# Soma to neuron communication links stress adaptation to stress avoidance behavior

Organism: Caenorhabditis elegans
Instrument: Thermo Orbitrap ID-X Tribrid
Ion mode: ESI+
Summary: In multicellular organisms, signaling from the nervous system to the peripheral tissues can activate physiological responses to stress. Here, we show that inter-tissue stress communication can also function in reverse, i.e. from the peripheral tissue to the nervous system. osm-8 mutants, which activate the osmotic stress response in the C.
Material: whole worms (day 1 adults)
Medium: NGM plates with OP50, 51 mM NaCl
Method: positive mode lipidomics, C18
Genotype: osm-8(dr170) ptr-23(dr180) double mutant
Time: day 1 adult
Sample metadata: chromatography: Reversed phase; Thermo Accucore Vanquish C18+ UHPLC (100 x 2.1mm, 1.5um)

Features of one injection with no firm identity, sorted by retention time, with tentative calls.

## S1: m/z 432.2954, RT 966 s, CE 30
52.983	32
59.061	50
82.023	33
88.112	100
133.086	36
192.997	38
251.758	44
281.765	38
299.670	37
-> Ion formula probably C22H42NO7+. A better scan would help confirm this. Some main peaks are unassigned, so the spectrum may be mixed. The spectrum may be mixed.

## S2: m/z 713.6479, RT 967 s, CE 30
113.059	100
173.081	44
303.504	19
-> Ion formula probably C43H86NO6+.

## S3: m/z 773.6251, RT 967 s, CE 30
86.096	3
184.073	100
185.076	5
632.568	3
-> [M+H]+ of PC O-36:2, C44H86NO7P. The selected precursor is its M+1 isotope peak. (p = 0.92) The spectrum may be mixed.

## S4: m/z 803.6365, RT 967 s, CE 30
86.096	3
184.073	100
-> Likely the lipid PC 37:1 (C45H88NO8P, [M+H]+). The selected precursor is its M+1 isotope peak. (p = 0.90) The spectrum may be mixed.

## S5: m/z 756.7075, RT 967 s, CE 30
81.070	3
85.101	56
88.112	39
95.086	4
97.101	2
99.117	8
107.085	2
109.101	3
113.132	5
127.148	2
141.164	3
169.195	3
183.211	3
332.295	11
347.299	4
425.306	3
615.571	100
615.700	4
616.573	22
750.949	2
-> Ranked ion formulas (unconfirmed): C46H94NO6+ (57% of fragment height). If C46H94NO6+: assigned ions: 332.295 C22H38NO+, 113.132 C8H17+, 99.117 C7H15+, 85.101 C6H13+. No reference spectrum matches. The spectrum may be mixed.

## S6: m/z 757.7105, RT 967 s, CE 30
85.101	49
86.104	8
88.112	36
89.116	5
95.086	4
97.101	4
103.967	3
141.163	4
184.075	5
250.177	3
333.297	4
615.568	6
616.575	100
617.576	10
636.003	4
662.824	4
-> Fragments with one fitting formula: 88.112 C5H14N+, 85.101 C6H13+. Formula: undetermined. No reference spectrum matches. The spectrum may be mixed.

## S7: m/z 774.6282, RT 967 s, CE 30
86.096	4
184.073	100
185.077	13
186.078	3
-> Likely the lipid PC O-36:2 (C44H86NO7P, [M+H]+). The selected precursor is its M+2 isotope peak. (p = 0.84) The spectrum may be mixed.

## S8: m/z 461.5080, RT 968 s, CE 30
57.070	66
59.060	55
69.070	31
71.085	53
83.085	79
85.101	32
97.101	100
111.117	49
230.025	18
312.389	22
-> Ranked ion formulas (unconfirmed): C33H65+ (76% of fragment height). If C33H65+: main product ions: 111.117 C8H15+, 97.101 C7H13+, 85.101 C6H13+, 83.085 C6H11+, 71.085 C5H11+, 69.070 C5H9+, 57.070 C4H9+. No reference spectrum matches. The spectrum may be mixed.

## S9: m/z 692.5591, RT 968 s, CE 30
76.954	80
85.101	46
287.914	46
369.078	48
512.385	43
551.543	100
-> Likely inorganic or metal-containing ion. (p = 0.80) The spectrum may be mixed.

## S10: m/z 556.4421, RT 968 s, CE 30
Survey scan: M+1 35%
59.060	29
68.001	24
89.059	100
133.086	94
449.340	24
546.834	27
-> [M+NH4]+ of C28H58O9; a weak lead is Octaethylene glycol monododecyl ether, CCCCCCCCCCCCOCCOCCOCCOCCOCCOCCOCCOCCO or something close to it. Class: Organooxygen compounds. A better scan would help confirm this. (p = 0.66).
Peaks: 89.059 C4H9O2+ | 133.086 C6H13O3+
Possible structures for C28H58O9 [M+NH4]+ (probability): Octaethylene glycol monododecyl ether, CCCCCCCCCCCCOCCOCCOCCOCCOCCOCCOCCOCCO (0.66) | other (0.34)

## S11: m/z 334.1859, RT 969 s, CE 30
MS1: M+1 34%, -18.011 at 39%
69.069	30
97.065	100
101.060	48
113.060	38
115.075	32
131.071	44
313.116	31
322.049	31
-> Likely formula C15H24O7 ([M+NH4]+, ion C15H28NO7+). (p = 0.77).
Peaks: 69.069 C5H9+ | 97.065 C6H9O+ | 101.060 C5H9O2+ | 113.060 C6H9O2+ | 115.075 C6H11O2+ | 131.071 C6H11O3+

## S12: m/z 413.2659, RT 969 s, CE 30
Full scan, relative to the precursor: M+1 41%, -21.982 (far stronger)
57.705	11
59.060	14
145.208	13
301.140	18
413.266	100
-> Composition C24H38NaO4+; not identified further. A better scan would help confirm this.

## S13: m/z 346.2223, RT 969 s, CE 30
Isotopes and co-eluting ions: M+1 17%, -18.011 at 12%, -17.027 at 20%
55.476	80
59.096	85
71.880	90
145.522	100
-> Ion formula probably C17H32NO6+. A better scan would help confirm this. Some main peaks are unassigned, so the spectrum may be mixed.

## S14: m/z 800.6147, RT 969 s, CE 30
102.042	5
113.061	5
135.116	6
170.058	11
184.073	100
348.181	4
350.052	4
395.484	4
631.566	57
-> [M+H]+ of C45H86NO8P; a weak lead is CCCCCC=CCC=CCCCCCCCC(=O)OC(COC(=O)CCCCCCCCCCCCCCCCCCC)COP(=O)(O)OCCN(C)C or something close to it. Class: Glycerophospholipids. (p = 0.52) The spectrum may be mixed.
Peaks: 135.116 C10H15+ | 170.058 C4H13NO4P+ | 184.073 C5H15NO4P+ | 348.181 C19H26NO5+ | 631.566 C41H75O4+ (C4H12NO4P lost)

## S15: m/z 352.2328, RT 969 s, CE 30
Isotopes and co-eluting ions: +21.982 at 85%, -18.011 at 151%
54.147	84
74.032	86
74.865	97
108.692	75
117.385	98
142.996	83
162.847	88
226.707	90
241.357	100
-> Ion formula probably C16H34NO7+. A better scan would help confirm this. Some main peaks are unassigned, so the spectrum may be mixed.
